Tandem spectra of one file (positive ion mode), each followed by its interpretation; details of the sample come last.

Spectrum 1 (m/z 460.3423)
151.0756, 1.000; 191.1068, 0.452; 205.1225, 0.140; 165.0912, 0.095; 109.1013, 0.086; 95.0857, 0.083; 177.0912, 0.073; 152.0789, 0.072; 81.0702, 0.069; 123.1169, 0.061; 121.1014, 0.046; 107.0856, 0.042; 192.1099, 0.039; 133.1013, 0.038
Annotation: [M+NH4]+ of C28H42O4; a weak lead is COc1cc(C)c2c(c1)CCC(C)(CCC=C(C)CCC=C(C)CCCC(C)C(=O)O)O2 or something close to it. Likely class: Prenol lipids. Estimated probability 0.51. Elutes at 350 s.
Assigned peaks: 81.0702 C6H9+; 95.0857 C7H11+; 107.0856 C8H11+; 109.1013 C8H13+; 123.1169 C9H15+; 151.0756 C9H11O2+; 165.0912 C10H13O2+; 177.0912 C11H13O2+; 191.1068 C12H15O2+; 205.1225 C13H17O2+

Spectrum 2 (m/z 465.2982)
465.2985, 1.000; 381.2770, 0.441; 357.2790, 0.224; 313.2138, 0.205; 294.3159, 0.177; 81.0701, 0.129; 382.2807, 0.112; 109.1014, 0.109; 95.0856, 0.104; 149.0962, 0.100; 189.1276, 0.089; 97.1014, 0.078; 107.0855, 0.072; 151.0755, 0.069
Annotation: C28H42NaO4+; most likely C28H42O4 as [M+Na]+. No structure assigned. This scan alone may not settle the call. Estimated probability 0.87. Elutes at 350 s.
Assigned peaks: 81.0701 C6H9+; 95.0856 C7H11+; 97.1014 C7H13+; 107.0855 C8H11+; 109.1014 C8H13+; 149.0962 C10H13O+; 151.0755 C9H11O2+; 189.1276 C13H17O+; 313.2138 C19H30NaO2+; 357.2790 C24H37O2+; 381.2770 C24H38NaO2+ (C4H4O2 lost); 465.2985 precursor

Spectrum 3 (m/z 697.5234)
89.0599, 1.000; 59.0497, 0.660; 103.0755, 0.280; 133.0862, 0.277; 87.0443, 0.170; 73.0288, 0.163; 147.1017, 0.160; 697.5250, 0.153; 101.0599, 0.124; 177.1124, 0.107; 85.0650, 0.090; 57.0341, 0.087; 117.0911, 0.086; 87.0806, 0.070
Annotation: Ranked ion formulas (unconfirmed): C38H74NaO9+, score 0.34. Fragments with one fitting formula: 147.1017 C7H15O3+, 133.0862 C6H13O3+, 117.0911 C6H13O2+, 103.0755 C5H11O2+, 101.0599 C5H9O2+, 89.0599 C4H9O2+, 87.0806 C5H11O+, 87.0443 C4H7O2+, 85.0650 C5H9O+, 73.0288 C3H5O2+, 59.0497 C3H7O+, 57.0341 C3H5O+. Commonly read as 133.0862 (polyethylene glycol unit), 89.0599 (polyethylene glycol unit), though other structures fit. Elutes at 351 s.

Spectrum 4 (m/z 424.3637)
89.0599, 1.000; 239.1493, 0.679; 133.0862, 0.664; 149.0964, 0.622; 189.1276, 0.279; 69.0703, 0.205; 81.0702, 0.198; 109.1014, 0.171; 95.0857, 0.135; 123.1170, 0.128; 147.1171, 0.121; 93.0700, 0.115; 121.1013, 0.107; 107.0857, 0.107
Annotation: [M+NH4]+ of C22H46O6; a weak lead is Laureth-5, CCCCCCCCCCCCOCCOCCOCCOCCOCCO or something close to it. Estimated probability 0.60. Elutes at 351 s.
Assigned peaks: 69.0703 C5H9+; 81.0702 C6H9+; 93.0700 C7H9+; 95.0857 C7H11+; 107.0857 C8H11+; 109.1014 C8H13+; 123.1170 C9H15+; 147.1171 C11H15+; 149.0964 C10H13O+; 189.1276 C13H17O+; 239.1493 C10H23O6+
Structure candidates for C22H46O6 [M+NH4]+, most likely first: Laureth-5, CCCCCCCCCCCCOCCOCCOCCOCCOCCO, p=60%; none of these, p=40%

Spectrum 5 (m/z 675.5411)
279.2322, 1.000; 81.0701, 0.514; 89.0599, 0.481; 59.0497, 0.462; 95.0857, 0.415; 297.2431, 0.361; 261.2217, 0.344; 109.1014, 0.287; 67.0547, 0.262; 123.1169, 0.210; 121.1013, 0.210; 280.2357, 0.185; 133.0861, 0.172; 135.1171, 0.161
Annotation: Ranked ion formulas (unconfirmed): C38H75O9+, score 0.86. If right, neutral C38H74O9, [M+H]+. Under C38H75O9+: fragments: 297.2431 C18H33O3+, 279.2322 C18H31O2+, 261.2217 C18H29O+, 135.1171 C10H15+, 123.1169 C9H15+, 109.1014 C8H13+, 95.0857 C7H11+, 81.0701 C6H9+, 67.0547 C5H7+, 59.0497 C3H7O+. Elutes at 351 s.

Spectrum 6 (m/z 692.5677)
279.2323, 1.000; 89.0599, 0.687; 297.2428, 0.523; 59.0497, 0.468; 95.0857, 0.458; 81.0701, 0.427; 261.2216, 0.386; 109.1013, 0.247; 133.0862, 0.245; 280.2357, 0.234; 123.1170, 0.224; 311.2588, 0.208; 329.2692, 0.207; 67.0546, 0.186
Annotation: Best ion formula, uncertain: C38H78NO9+. Estimated probability 0.50. Elutes at 352 s.
Assigned peaks: 59.0497 C3H7O+; 67.0546 C5H7+; 81.0701 C6H9+; 95.0857 C7H11+; 109.1013 C8H13+; 123.1170 C9H15+; 261.2216 C18H29O+; 279.2323 C18H31O2+; 297.2428 C18H33O3+; 311.2588 C19H35O3+; 329.2692 C19H37O4+

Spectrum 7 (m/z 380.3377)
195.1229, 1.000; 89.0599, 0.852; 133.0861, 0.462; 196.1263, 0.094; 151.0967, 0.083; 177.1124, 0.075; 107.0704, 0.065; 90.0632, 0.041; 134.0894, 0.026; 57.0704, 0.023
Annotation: [M+NH4]+ of C20H42O5; a weak lead is 3,6,9,12-Tetraoxatetracosan-1-ol, CCCCCCCCCCCCOCCOCCOCCOCCO or something close to it. Likely class: Organooxygen compounds. Estimated probability 0.69. Elutes at 352 s.
Assigned peaks: 107.0704 C4H11O3+; 151.0967 C6H15O4+; 195.1229 C8H19O5+
Structure candidates for C20H42O5 [M+NH4]+, most likely first: 3,6,9,12-Tetraoxatetracosan-1-ol, CCCCCCCCCCCCOCCOCCOCCOCCO, p=69%; 2-[2-[2-(2-dodecan-2-yloxyethoxy)ethoxy]ethoxy]ethanol, CCCCCCCCCCC(C)OCCOCCOCCOCCO, p=9%; 2-[2-[2-(2-dodecan-3-yloxyethoxy)ethoxy]ethoxy]ethanol, CCCCCCCCCC(CC)OCCOCCOCCOCCO, p=6%; none of these, p=16%

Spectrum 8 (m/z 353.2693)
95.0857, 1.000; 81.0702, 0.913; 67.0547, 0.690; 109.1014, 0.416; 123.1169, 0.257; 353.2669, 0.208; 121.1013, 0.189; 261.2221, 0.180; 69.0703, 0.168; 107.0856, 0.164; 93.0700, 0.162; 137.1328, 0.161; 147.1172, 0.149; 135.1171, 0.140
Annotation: Tentatively the lipid MG 18:3 (C21H36O4, [M+H]+). Estimated probability 0.56. Elutes at 352 s.
Assigned peaks: 67.0547 C5H7+; 69.0703 C5H9+; 81.0702 C6H9+; 93.0700 C7H9+; 95.0857 C7H11+; 107.0856 C8H11+; 109.1014 C8H13+; 123.1169 C9H15+; 135.1171 C10H15+; 137.1328 C10H17+; 147.1172 C11H15+; 261.2221 C18H29O+ (C3H8O3 lost); 353.2669 precursor

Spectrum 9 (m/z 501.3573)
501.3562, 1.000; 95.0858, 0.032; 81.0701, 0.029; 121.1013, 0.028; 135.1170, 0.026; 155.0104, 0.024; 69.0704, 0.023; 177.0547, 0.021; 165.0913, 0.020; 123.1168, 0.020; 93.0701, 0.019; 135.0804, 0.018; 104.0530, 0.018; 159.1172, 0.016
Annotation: Best ion formula, uncertain: C29H50NaO5+. This ion alone may not settle the call. Estimated probability 0.71. Elutes at 352 s.
Assigned peaks: 69.0704 C5H9+; 81.0701 C6H9+; 93.0701 C7H9+; 95.0858 C7H11+; 123.1168 C9H15+; 135.0804 C9H11O+; 135.1170 C10H15+; 159.1172 C12H15+; 165.0913 C10H13O2+; 177.0547 C10H9O3+; 501.3562 precursor

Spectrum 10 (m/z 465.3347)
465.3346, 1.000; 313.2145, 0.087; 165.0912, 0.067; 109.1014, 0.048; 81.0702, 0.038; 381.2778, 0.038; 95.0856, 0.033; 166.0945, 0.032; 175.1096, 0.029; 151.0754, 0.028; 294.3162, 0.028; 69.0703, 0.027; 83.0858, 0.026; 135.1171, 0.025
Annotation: Best ion formula, uncertain: C29H46NaO3+. Estimated probability 0.83. Elutes at 353 s.
Assigned peaks: 69.0703 C5H9+; 81.0702 C6H9+; 83.0858 C6H11+; 95.0856 C7H11+; 109.1014 C8H13+; 135.1171 C10H15+; 151.0754 C9H11O2+; 165.0912 C10H13O2+; 175.1096 C10H16NaO+; 313.2145 C19H30NaO2+; 381.2778 C24H38NaO2+ (C5H8O lost); 465.3346 precursor
Structure candidates for C29H46O3 [M+Na]+, most likely first: Testosterone decanoate, CCCCCCCCCC(=O)OC1CCC2C3CCC4=CC(=O)CCC4(C)C3CCC12C, p=9%; 7-Oxocholesteryl acetate, CC(=O)OC1CCC2(C)C(=CC(=O)C3C2CCC2(C)C(C(C)CCCC(C)C)CCC32)C1, p=3%; none of these, p=88%

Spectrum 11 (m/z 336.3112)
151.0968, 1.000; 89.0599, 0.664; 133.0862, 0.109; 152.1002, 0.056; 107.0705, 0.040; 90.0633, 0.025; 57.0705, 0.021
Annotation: Likely Triethylene Glycol Monododecyl Ether, CCCCCCCCCCCCOCCOCCOCCO or a close isomer (C18H38O4, [M+NH4]+). Likely class: Organooxygen compounds. Estimated probability 0.78. Elutes at 353 s.
Assigned peaks: 151.0968 C6H15O4+
Structure candidates for C18H38O4 [M+NH4]+, most likely first: Triethylene Glycol Monododecyl Ether, CCCCCCCCCCCCOCCOCCOCCO, p=78%; 2-[2-(2-dodecan-2-yloxyethoxy)ethoxy]ethanol, CCCCCCCCCCC(C)OCCOCCOCCO, p=5%; 2-[2-(2-dodecan-3-yloxyethoxy)ethoxy]ethanol, CCCCCCCCCC(CC)OCCOCCOCCO, p=4%; none of these, p=13%

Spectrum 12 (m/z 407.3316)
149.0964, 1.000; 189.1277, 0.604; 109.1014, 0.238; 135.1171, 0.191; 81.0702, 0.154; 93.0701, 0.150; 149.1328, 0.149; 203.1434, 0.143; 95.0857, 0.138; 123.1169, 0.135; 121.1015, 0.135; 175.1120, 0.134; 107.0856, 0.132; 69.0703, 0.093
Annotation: Best ion formula, uncertain: C29H43O+. This ion alone may not settle the call. Estimated probability 0.80. Elutes at 353 s.
Assigned peaks: 69.0703 C5H9+; 81.0702 C6H9+; 93.0701 C7H9+; 95.0857 C7H11+; 107.0856 C8H11+; 109.1014 C8H13+; 123.1169 C9H15+; 135.1171 C10H15+; 149.0964 C10H13O+; 149.1328 C11H17+; 175.1120 C12H15O+; 189.1277 C13H17O+; 203.1434 C14H19O+

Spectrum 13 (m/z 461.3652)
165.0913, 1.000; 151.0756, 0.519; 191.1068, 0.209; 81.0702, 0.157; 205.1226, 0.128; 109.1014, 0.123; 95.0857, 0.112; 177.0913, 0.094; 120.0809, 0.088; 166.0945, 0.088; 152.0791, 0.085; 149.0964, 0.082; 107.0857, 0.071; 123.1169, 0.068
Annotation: [M+H]+ of C29H48O4; a weak lead is 13'-carboxy-alpha-tocopherol, Cc1c(C)c2c(c(C)c1O)CCC(C)(CCCC(C)CCCC(C)CCCC(C)C(=O)O)O2 or something close to it. Likely class: Prenol lipids. Estimated probability 0.51. Elutes at 354 s.
Assigned peaks: 81.0702 C6H9+; 95.0857 C7H11+; 107.0857 C8H11+; 109.1014 C8H13+; 123.1169 C9H15+; 149.0964 C10H13O+; 151.0756 C9H11O2+; 165.0913 C10H13O2+; 177.0913 C11H13O2+; 191.1068 C12H15O2+; 205.1226 C13H17O2+
Structure candidates for C29H48O4 [M+H]+, most likely first: 13'-carboxy-alpha-tocopherol, Cc1c(C)c2c(c(C)c1O)CCC(C)(CCCC(C)CCCC(C)CCCC(C)C(=O)O)O2, p=47%; none of these, p=53%

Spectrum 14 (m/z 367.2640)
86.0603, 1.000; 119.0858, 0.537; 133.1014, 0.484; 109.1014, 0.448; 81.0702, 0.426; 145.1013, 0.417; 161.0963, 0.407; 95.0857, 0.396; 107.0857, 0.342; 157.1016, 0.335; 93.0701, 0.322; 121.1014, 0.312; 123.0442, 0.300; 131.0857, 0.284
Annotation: Best ion formula, uncertain: C25H35O2+. This scan alone may not settle the call. Estimated probability 0.90. Elutes at 356 s.
Assigned peaks: 81.0702 C6H9+; 93.0701 C7H9+; 95.0857 C7H11+; 107.0857 C8H11+; 109.1014 C8H13+; 119.0858 C9H11+; 123.0442 C7H7O2+; 131.0857 C10H11+; 133.1014 C10H13+; 145.1013 C11H13+; 157.1016 C12H13+; 161.0963 C11H13O+

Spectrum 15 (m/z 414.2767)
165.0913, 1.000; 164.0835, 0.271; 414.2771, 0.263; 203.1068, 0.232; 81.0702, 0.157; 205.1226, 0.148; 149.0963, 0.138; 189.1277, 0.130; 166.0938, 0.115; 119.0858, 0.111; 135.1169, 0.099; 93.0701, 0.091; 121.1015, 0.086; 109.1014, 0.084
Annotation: Ranked ion formulas (unconfirmed): C22H41NO4P+, score 0.14. Fragments with one fitting formula: 165.0913 C10H13O2+, 149.0963 C10H13O+, 135.1169 C10H15+, 119.0858 C9H11+, 109.1014 C8H13+, 93.0701 C7H9+, 81.0702 C6H9+. Elutes at 356 s.

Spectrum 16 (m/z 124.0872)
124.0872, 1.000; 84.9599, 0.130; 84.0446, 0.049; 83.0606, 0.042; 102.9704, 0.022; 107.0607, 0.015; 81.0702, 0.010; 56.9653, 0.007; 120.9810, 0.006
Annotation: Best ion formula, uncertain: C6H10N3+. This spectrum alone may not be enough to confirm it. Elutes at 356 s.

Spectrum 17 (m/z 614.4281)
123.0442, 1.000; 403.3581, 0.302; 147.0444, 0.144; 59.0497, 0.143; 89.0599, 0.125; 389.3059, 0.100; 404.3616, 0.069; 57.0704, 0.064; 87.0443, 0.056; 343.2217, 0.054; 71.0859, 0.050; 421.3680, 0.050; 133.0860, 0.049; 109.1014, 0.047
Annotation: Best ion formula, uncertain: C33H60NO9+. Estimated probability 0.70. Elutes at 357 s.
Assigned peaks: 57.0704 C4H9+; 59.0497 C3H7O+; 71.0859 C5H11+; 87.0443 C4H7O2+; 109.1014 C8H13+; 123.0442 C7H7O2+; 147.0444 C9H7O2+; 389.3059 C25H41O3+; 403.3581 C27H47O2+; 421.3680 C27H49O3+

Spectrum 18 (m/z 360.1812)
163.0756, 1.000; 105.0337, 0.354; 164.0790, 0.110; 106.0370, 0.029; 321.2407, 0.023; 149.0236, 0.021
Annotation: [M+NH4]+ of C20H22O5; best candidate, uncertain: Di(propylene glycol) dibenzoate, CC(COCC(C)OC(=O)c1ccccc1)OC(=O)c1ccccc1. Likely class: Benzene and substituted derivatives. Estimated probability 0.63. Elutes at 357 s.
Assigned peaks: 105.0337 C7H5O+; 163.0756 C10H11O2+
Structure candidates for C20H22O5 [M+NH4]+, most likely first: Di(propylene glycol) dibenzoate, CC(COCC(C)OC(=O)c1ccccc1)OC(=O)c1ccccc1, p=63%; 2-(2-benzoyloxypropoxy)propyl benzoate, CC(COC(=O)c1ccccc1)OCC(C)OC(=O)c1ccccc1, p=14%; 2-(1-benzoyloxypropan-2-yloxy)propyl benzoate, CC(COC(=O)c1ccccc1)OC(C)COC(=O)c1ccccc1, p=6%; 3-(3-benzoyloxypropoxy)propyl benzoate, O=C(OCCCOCCCOC(=O)c1ccccc1)c1ccccc1, p=4%; none of these, p=13%

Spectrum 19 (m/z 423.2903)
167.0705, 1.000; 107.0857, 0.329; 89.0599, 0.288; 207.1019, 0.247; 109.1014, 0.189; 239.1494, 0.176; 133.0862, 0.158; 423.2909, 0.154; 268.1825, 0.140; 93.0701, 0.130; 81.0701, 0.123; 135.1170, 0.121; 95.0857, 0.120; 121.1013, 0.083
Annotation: Best ion formula, uncertain: C28H39O3+. Estimated probability 0.59. Elutes at 358 s.
Assigned peaks: 81.0701 C6H9+; 93.0701 C7H9+; 95.0857 C7H11+; 107.0857 C8H11+; 109.1014 C8H13+; 135.1170 C10H15+; 167.0705 C9H11O3+; 207.1019 C12H15O3+; 268.1825 C19H24O+•; 423.2909 precursor

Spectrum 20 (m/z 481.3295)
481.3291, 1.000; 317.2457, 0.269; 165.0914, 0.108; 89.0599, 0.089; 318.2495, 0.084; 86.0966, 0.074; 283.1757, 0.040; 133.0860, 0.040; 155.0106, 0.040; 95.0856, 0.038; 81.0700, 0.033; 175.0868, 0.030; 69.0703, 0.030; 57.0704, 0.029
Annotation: Fragments with one fitting formula: 165.0914 C10H13O2+, 133.0860 C6H13O3+, 95.0856 C7H11+, 89.0599 C4H9O2+, 86.0966 C5H12N+, 81.0700 C6H9+, 69.0703 C5H9+, 57.0704 C4H9+. Commonly read as 89.0599 (polyethylene glycol unit), 86.0966 (leucine or isoleucine immonium), though other structures fit. Elutes at 358 s.

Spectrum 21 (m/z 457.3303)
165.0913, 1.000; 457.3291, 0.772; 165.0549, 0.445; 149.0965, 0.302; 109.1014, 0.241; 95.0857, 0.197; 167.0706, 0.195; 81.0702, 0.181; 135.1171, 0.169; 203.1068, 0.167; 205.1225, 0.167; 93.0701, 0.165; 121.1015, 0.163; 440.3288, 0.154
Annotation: Fragments with one fitting formula: 167.0706 C9H11O3+, 165.0913 C10H13O2+, 149.0965 C10H13O+, 135.1171 C10H15+, 109.1014 C8H13+, 95.0857 C7H11+, 93.0701 C7H9+, 81.0702 C6H9+. Elutes at 358 s.

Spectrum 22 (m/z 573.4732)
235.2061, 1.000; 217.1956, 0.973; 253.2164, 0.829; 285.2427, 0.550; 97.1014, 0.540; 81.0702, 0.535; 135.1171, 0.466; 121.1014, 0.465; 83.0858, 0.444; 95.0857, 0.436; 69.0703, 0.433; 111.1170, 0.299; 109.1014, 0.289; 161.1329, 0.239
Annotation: Best ion formula, uncertain: C33H65O7+. Estimated probability 0.78. Elutes at 359 s.
Assigned peaks: 69.0703 C5H9+; 81.0702 C6H9+; 83.0858 C6H11+; 95.0857 C7H11+; 97.1014 C7H13+; 109.1014 C8H13+; 111.1170 C8H15+; 135.1171 C10H15+; 161.1329 C12H17+; 217.1956 C16H25+; 235.2061 C16H27O+; 253.2164 C16H29O2+; 285.2427 C17H33O3+

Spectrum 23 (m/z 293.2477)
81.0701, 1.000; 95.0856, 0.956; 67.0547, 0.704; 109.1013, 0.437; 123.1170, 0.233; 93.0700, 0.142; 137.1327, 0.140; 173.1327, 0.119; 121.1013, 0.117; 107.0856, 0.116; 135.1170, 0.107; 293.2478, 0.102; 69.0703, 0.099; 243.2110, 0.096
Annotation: Tentatively the lipid FA 18:3 methyl ester (C19H32O2, [M+H]+). Estimated probability 0.84. Elutes at 359 s.
Assigned peaks: 67.0547 C5H7+; 69.0703 C5H9+; 81.0701 C6H9+; 93.0700 C7H9+; 95.0856 C7H11+; 107.0856 C8H11+; 109.1013 C8H13+; 123.1170 C9H15+; 135.1170 C10H15+; 137.1327 C10H17+; 243.2110 C18H27+ (CH6O2 lost); 293.2478 precursor

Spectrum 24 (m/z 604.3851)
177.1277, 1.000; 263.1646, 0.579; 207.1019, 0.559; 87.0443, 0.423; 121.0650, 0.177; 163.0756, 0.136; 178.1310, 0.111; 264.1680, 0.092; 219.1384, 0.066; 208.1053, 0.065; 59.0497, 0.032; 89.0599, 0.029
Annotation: [M+NH4]+ of C34H50O8, probably Cc1cc(CCC(=O)OCCOCCOCCOC(=O)CCc2cc(C)c(O)c(C(C)(C)C)c2)cc(C(C)(C)C)c1O. Likely class: Benzene and substituted derivatives. Estimated probability 0.85. Elutes at 360 s.
Assigned peaks: 87.0443 C4H7O2+; 121.0650 C8H9O+; 163.0756 C10H11O2+; 177.1277 C12H17O+; 207.1019 C12H15O3+; 219.1384 C14H19O2+; 263.1646 C16H23O3+
Structure candidates for C34H50O8 [M+NH4]+, most likely first: Cc1cc(CCC(=O)OCCOCCOCCOC(=O)CCc2cc(C)c(O)c(C(C)(C)C)c2)cc(C(C)(C)C)c1O, p=85%; none of these, p=15%

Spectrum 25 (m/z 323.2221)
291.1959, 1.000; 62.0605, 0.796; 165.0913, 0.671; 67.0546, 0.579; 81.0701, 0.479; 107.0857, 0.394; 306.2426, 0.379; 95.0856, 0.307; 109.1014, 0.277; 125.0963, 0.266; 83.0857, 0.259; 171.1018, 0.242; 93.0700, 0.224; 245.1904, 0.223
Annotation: Tentatively the lipid FA 18:4;O2 methyl ester (C19H30O4, [M+H]+). Estimated probability 0.51. Elutes at 360 s.
Assigned peaks: 67.0546 C5H7+; 81.0701 C6H9+; 83.0857 C6H11+; 93.0700 C7H9+; 95.0856 C7H11+; 107.0857 C8H11+; 109.1014 C8H13+; 125.0963 C8H13O+; 165.0913 C10H13O2+; 171.1018 C9H15O3+; 245.1904 C17H25O+ (C2H6O3 lost); 291.1959 C18H27O3+ (CH4O lost)

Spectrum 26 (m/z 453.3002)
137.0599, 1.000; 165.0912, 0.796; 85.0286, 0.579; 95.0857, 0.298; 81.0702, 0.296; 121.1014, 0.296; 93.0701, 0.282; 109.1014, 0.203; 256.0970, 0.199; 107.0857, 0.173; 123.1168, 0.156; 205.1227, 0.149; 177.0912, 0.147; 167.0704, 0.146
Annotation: Best ion formula, uncertain: C29H41O4+. Estimated probability 0.52. Elutes at 361 s.
Assigned peaks: 81.0702 C6H9+; 85.0286 C4H5O2+; 93.0701 C7H9+; 95.0857 C7H11+; 107.0857 C8H11+; 109.1014 C8H13+; 123.1168 C9H15+; 137.0599 C8H9O2+; 165.0912 C10H13O2+; 167.0704 C9H11O3+; 177.0912 C11H13O2+; 205.1227 C13H17O2+
Structure candidates for C29H40O4 [M+H]+, most likely first: dihydrocelastrol, Cc1c(O)c(O)cc2c1CC=C1C2(C)CCC2(C)C3CC(C)(C(=O)O)CCC3(C)CCC12C, p=48%; none of these, p=52%

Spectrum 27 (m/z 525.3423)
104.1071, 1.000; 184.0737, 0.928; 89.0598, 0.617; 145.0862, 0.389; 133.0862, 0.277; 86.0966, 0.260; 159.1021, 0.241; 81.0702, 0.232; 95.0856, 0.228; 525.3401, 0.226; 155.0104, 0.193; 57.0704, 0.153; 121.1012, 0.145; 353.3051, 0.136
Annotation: Fragments with one fitting formula: 159.1021 C8H15O3+, 145.0862 C7H13O3+, 133.0862 C6H13O3+, 104.1071 C5H14NO+, 95.0856 C7H11+, 89.0598 C4H9O2+, 86.0966 C5H12N+, 81.0702 C6H9+, 57.0704 C4H9+. Commonly read as 133.0862 (polyethylene glycol unit), 104.1071 (choline), 89.0598 (polyethylene glycol unit), though other structures fit. Elutes at 361 s.

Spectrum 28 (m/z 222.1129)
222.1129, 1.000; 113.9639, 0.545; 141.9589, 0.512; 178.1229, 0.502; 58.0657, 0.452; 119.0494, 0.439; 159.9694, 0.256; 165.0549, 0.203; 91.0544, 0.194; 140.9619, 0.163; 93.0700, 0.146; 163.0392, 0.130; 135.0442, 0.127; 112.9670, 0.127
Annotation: Best ion formula, uncertain: C12H16NO3+. Estimated probability 0.85. Elutes at 362 s.
Assigned peaks: 58.0657 C3H8N+; 91.0544 C7H7+; 93.0700 C7H9+; 119.0494 C8H7O+; 135.0442 C8H7O2+ (C4H9NO lost); 163.0392 C9H7O3+ (C3H9N lost); 165.0549 C9H9O3+ (C3H7N lost); 178.1229 C11H16NO+ (CO2 lost); 222.1129 precursor

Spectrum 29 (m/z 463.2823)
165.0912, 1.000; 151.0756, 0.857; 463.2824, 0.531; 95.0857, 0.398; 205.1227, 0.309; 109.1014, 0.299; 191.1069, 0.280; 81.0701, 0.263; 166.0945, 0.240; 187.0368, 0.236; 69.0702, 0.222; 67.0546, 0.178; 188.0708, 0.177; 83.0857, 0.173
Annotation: Best ion formula, uncertain: C28H40NaO4+. Estimated probability 0.59. Elutes at 362 s.
Assigned peaks: 67.0546 C5H7+; 69.0702 C5H9+; 81.0701 C6H9+; 83.0857 C6H11+; 95.0857 C7H11+; 109.1014 C8H13+; 151.0756 C9H11O2+; 165.0912 C10H13O2+; 187.0368 C9H8NaO3+; 191.1069 C12H15O2+; 205.1227 C13H17O2+; 463.2824 precursor

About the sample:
Organism or sample type: Mus musculus
Mass spectrometer: Q Exactive
Method: C18 positive mode DDA Q Exactive
Material: feces
Study: Maternal Infant Mouse Antibiotics
Keywords: antibiotics, milk
Repository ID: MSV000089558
